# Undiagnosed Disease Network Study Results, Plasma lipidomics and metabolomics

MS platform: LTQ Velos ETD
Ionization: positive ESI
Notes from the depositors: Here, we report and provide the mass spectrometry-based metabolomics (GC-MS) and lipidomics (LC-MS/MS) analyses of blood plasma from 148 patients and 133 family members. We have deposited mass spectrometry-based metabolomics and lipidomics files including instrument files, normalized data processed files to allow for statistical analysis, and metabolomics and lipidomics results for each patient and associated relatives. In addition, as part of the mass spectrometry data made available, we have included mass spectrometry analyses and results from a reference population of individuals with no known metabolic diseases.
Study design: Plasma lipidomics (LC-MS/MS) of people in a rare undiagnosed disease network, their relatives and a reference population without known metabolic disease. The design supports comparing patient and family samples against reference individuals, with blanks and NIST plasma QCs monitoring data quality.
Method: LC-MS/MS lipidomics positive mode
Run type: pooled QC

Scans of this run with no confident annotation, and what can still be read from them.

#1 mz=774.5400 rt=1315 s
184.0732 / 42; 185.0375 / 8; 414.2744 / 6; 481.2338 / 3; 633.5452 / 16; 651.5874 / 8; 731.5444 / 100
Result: Ion formula probably C43H78NNaO7P+. A better scan would help confirm this. Some main peaks are unassigned, so the spectrum may be mixed.

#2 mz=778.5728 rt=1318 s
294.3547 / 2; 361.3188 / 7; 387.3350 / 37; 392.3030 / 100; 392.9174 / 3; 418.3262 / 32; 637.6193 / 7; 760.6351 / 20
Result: Composition C45H81NO7P+; not identified further. A better scan would help confirm this.

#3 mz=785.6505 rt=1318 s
184.0991 / 100 = C12H12N2+•; 185.0055 / 2; 725.5693 / 9; 726.5610 / 14; 727.5236 / 2; 767.6875 / 16; 768.6990 / 4
Result: Probably SM 40:2;O2, C45H89N2O6P, as [M+H]+.

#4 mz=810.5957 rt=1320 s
124.9998 / 3; 146.9818 / 100 = C2H5NaO4P+; 184.0733 / 71; 265.2526 / 3; 467.2533 / 6 = C23H41NaO6P+; 605.5504 / 45 = C39H73O4+; 606.5543 / 11; 627.5312 / 61 = C39H72NaO4+; 628.5361 / 16; 751.5236 / 17 = C41H77NaO8P+ loss of C3H9N; 752.5294 / 5; 810.5991 / 6 = precursor
Result: Composition C44H86NNaO8P+; not identified further. A better scan would help confirm this.

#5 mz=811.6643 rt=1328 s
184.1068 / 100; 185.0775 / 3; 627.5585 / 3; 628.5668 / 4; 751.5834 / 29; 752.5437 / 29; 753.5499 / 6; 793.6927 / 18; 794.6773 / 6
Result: Ion formula probably C47H92N2O6P+. A better scan would help confirm this. Some main peaks are unassigned, so the spectrum may be mixed.

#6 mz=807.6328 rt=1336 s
146.9818 / 14 = C2H5NaO4P+; 584.5768 / 3; 602.5870 / 2; 624.5682 / 100 = C40H75NNaO2+; 625.5724 / 14; 748.5613 / 30 = C42H80NNaO6P+ loss of C3H9N; 749.5660 / 4; 807.6349 / 2 = precursor
Result: A weak lead: SM 40:2;O2, C45H89N2O6P, [M+Na]+.

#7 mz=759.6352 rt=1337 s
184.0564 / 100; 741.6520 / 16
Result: Ion formula probably C43H88N2O6P+. A better scan would help confirm this. Some main peaks are unassigned, so the spectrum may be mixed.

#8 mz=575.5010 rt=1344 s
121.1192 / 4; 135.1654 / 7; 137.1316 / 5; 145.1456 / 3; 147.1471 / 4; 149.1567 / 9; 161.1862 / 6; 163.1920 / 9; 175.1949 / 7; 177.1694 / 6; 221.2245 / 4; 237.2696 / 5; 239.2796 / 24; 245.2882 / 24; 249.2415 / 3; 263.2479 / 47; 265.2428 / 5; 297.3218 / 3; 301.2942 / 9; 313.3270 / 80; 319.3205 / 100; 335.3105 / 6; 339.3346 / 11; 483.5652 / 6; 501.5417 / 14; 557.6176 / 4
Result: Ion formula probably C37H67O4+. A better scan would help confirm this.

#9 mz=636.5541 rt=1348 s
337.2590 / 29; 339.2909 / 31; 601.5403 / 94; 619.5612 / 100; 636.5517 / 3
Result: Ion formula probably C39H74NO5+.

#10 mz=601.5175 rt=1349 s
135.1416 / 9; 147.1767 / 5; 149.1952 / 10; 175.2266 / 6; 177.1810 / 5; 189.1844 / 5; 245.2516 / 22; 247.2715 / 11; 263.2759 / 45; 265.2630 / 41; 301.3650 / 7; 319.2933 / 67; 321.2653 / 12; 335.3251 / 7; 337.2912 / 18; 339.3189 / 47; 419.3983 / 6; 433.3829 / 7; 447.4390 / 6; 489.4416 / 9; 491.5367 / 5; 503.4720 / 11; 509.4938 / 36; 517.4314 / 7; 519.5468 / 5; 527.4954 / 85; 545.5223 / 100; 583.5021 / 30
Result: Ion formula probably C39H69O4+. A better scan would help confirm this.

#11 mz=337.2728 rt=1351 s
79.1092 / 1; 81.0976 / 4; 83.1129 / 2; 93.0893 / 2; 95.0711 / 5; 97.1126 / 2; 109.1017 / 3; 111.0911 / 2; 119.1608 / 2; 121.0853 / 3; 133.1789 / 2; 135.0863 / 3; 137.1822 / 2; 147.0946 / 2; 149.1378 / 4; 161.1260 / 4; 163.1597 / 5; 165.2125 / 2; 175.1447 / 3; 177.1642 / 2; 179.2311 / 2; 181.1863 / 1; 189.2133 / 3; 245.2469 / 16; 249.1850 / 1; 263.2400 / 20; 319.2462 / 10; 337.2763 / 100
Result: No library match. Formula: undetermined. By mass alone: 121.0853 C5H13O3+, 111.0911 C6H11N2+.

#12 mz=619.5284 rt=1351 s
337.2936 / 4; 339.3004 / 4; 509.4567 / 4; 527.4921 / 27; 545.5253 / 24; 583.5278 / 4; 601.5161 / 100 = C39H69O4+ loss of H2O; 602.1957 / 2
Result: Ion formula probably C39H71O5+.

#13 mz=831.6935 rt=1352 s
124.9997 / 4 = C2H6O4P+; 184.0731 / 100 = C5H15NO4P+; 185.0768 / 2
Result: Likely formula C47H95N2O7P ([M+H]+, ion C47H96N2O7P+).

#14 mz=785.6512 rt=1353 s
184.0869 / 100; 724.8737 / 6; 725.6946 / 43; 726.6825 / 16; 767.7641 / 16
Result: Ion formula probably C45H90N2O6P+. A better scan would help confirm this.

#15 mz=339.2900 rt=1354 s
93.0695 / 5 = C7H9+; 95.0852 / 17 = C7H11+; 97.0645 / 3 = C6H9O+; 97.1008 / 12 = C7H13+; 99.0802 / 1 = C6H11O+; 107.0852 / 5 = C8H11+; 109.1010 / 12 = C8H13+; 111.0803 / 3 = C7H11O+; 111.1165 / 6 = C8H15+; 121.1010 / 14 = C9H13+; 123.1167 / 4 = C9H15+; 125.0959 / 3 = C8H13O+; 125.1324 / 1 = C9H17+; 135.1167 / 14 = C10H15+; 137.1325 / 2 = C10H17+; 139.1115 / 3 = C9H15O+; 149.1323 / 8 = C11H17+; 151.1480 / 2 = C11H19+; 153.1272 / 2 = C10H17O+; 163.1481 / 3 = C12H19+; 165.1641 / 2 = C12H21+; 167.1427 / 2 = C11H19O+; 177.1635 / 2 = C13H21+; 191.1798 / 1 = C14H23+; 205.1944 / 1 = C15H25+; 247.2415 / 5 = C18H31+ loss of C3H8O3; 265.2526 / 5 = C18H33O+ loss of C3H6O2; 339.2887 / 100 = precursor
Result: A weak lead: MG 18:1, C21H40O4, [M+H-H2O]+.
